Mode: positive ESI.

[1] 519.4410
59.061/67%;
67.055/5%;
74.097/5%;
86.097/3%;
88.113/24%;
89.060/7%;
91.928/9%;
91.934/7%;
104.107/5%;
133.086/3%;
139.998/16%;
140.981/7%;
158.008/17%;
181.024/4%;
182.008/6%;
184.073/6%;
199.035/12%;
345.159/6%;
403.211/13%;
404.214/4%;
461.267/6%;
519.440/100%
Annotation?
Tentative composition C31H60NaO4+. Another ion of the same compound would help confirm this. Much of the strong signal is not assigned to this ion. RT 5.7 min.

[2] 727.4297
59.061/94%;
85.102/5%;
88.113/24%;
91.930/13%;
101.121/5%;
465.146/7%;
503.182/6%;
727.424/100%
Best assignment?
Tentative composition C36H64NaO13+. Another ion of the same compound would help confirm this. Much of the strong signal is not assigned to this ion. RT 5.7 min.

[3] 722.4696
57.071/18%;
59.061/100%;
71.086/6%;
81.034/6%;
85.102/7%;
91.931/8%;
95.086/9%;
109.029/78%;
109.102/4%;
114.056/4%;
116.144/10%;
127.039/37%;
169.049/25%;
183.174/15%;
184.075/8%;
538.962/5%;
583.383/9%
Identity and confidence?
C36H68NO13+; most likely C36H64O13 as [M+NH4]+. No structure assigned. Class: Saccharolipids. RT 5.7 min.
Possible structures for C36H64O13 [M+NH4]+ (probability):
  CCCCCCCCCCCC(=O)OC1C(OCC(O)C(O)CO)OC(COC(C)=O)C(OC(C)=O)C1OC(=O)CCCCCCCCC, p=0.30
  CCCCCCCCCCCC(=O)OC1C(OC(C)=O)C(COC(C)=O)OC(OCC(O)C(O)CO)C1OC(=O)CCCCCCCCC (in silico), p=0.07
  CCCCCCCCCCC(=O)OC1C(OCC(O)C(O)CO)OC(COC(C)=O)C(OC(C)=O)C1OC(=O)CCCCCCCCCC, p=0.03
  not listed, p=0.60
Assigned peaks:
  183.174 = C12H23O+
  169.049 = C8H9O4+
  127.039 = C6H7O3+
  109.102 = C8H13+
  109.029 = C6H5O2+
  95.086 = C7H11+
  85.102 = C6H13+
  81.034 = C5H5O+
  71.086 = C5H11+
  57.071 = C4H9+

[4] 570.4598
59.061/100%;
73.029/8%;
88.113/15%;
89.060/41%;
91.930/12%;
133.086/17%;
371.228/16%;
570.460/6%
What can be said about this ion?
Low-mass fragments fit 89.060 C4H9O2+, 88.113 C5H14N+, 73.029 C3H5O2+, 59.061 C2H7N2+. Possible markers: 89.060 (polyethylene glycol unit). RT 5.7 min.

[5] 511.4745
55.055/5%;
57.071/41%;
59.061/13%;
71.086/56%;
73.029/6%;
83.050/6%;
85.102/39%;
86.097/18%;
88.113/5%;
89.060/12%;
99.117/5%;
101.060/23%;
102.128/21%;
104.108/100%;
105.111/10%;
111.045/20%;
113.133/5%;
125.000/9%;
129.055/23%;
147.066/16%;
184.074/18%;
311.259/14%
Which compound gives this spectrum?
Low-mass fragments fit 104.108 C5H14NO+, 102.128 C6H16N+, 89.060 C4H9O2+, 86.097 C5H12N+, 85.102 C6H13+, 73.029 C3H5O2+, 71.086 C5H11+, 59.061 C2H7N2+, 57.071 C4H9+. Possible markers: 104.108 (choline). RT 5.8 min.

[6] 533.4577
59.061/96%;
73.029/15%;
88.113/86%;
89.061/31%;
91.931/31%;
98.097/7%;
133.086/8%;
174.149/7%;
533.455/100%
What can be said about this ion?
Tentative composition C32H62NaO4+. Another ion of the same compound would help confirm this. Much of the strong signal is not assigned to this ion. RT 5.8 min.

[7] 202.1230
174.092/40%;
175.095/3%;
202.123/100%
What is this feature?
Tentatively 6-ethoxy-2,4-dimethylquinoline, CCOc1ccc2nc(C)cc(C)c2c1 (C13H15NO, [M+H]+). Class: Quinolines and derivatives. RT 5.8 min.
Possible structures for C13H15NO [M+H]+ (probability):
  6-ethoxy-2,4-dimethylquinoline, CCOc1ccc2nc(C)cc(C)c2c1, p=0.67
  not listed, p=0.33
Assigned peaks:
  202.123 = C13H16NO+ (precursor)
  174.092 = C11H12NO+

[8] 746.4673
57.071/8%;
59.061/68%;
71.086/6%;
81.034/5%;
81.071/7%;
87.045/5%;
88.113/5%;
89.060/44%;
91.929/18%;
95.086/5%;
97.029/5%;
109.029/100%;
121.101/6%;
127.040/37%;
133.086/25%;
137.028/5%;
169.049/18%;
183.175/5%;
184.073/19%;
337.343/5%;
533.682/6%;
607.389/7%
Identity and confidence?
Low-mass fragments fit 95.086 C7H11+, 89.060 C4H9O2+, 87.045 C4H7O2+, 81.071 C6H9+, 71.086 C5H11+, 59.061 C2H7N2+, 57.071 C4H9+. Possible markers: 89.060 (polyethylene glycol unit). RT 5.8 min.

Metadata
Instrument: Q-Exactive
Preparation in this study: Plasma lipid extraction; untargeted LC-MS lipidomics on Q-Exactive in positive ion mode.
Run type: pooled QC
Project: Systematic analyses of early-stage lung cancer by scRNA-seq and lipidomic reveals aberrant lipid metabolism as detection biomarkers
